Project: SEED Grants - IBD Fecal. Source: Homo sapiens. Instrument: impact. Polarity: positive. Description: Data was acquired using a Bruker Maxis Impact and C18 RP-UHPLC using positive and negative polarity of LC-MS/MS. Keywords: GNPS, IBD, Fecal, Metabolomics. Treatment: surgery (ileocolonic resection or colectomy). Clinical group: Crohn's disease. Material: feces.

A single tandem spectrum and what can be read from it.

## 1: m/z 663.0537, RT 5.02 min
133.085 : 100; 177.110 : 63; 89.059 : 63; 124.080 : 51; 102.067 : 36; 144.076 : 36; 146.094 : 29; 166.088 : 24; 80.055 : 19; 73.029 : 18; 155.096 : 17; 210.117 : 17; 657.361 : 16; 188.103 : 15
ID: Low-mass fragments fit 144.076 C5H10N3O2+, 89.059 C4H9O2+, 73.029 C3H5O2+. Commonly read as 89.059 (polyethylene glycol unit), though other structures fit.
